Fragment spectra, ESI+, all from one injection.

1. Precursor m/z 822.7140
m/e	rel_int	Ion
184.0728	8
252.2679	15	C17H34N+
264.2679	100	C18H34N+
265.2713	10
280.2990	4	C19H38N+
282.2784	13	C18H36NO+
292.2990	31	C20H38N+
293.3022	3
310.3095	4
396.4188	3
644.6691	3
-> Tentatively the lipid HexCer 44:1;O2 (C50H97NO8, [M+H-H2O]+). Estimated probability 0.51. Elutes at 64.9 min.

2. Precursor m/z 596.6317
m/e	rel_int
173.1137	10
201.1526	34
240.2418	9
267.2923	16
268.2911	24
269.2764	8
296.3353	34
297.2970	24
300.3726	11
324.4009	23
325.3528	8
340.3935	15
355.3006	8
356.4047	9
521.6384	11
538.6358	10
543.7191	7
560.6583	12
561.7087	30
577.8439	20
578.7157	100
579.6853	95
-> Best ion formula, uncertain: C39H82NO2+. Elutes at 65.0 min.

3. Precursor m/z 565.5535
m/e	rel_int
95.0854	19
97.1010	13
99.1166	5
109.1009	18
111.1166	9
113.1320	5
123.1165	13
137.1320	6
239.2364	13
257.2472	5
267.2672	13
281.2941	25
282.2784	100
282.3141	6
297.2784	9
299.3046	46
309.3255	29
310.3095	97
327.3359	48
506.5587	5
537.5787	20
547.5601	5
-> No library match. No confident formula. By mass alone: 137.1320 C10H17+, 123.1165 C9H15+, 111.1166 C8H15+, 109.1009 C8H13+, 97.1010 C7H13+, 95.0854 C7H11+. Elutes at 65.0 min.

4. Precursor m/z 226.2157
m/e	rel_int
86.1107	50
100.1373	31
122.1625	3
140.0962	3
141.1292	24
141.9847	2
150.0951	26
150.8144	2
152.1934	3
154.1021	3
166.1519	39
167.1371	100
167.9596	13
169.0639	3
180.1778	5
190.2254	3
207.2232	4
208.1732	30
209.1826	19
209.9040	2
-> Best ion formula, uncertain: C14H28NO+. This scan alone may not settle the call. Much of the strong signal is not assigned to this ion. Elutes at 65.1 min.

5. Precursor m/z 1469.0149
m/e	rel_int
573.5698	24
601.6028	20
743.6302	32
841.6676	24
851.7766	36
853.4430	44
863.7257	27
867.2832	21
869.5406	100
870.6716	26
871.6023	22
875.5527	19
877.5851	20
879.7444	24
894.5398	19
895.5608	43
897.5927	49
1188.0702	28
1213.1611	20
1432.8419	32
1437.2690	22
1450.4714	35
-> Best ion formula, uncertain: C81H146NO17P2+. What was isolated is the M+2 isotope of that ion. Elutes at 65.1 min.

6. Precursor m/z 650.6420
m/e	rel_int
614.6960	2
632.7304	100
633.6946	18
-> Best ion formula, uncertain: C42H84NO3+. Elutes at 65.1 min.

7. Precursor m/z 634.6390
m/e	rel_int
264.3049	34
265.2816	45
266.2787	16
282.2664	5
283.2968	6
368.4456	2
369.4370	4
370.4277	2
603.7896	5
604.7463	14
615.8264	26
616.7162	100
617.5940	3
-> Best ion formula, uncertain: C42H82NO2+. What was isolated is the M+2 isotope of that ion. Elutes at 65.2 min.

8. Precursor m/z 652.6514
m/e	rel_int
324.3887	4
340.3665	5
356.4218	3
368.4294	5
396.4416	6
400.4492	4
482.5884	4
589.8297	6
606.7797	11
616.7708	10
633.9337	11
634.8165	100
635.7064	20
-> Likely inorganic or metal-containing ion. Estimated probability 0.80. Elutes at 65.2 min.

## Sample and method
Organism or sample type: Homo sapiens
MS platform: LTQ Orbitrap Velos
Study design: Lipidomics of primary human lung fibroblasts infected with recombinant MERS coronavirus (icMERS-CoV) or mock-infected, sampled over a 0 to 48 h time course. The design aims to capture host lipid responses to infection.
This injection: method: lipidomics LC-MS/MS, HSST3 column, positive mode; time: 0 h; treatment: icMERS-CoV infection; material: primary lung fibroblasts
Project: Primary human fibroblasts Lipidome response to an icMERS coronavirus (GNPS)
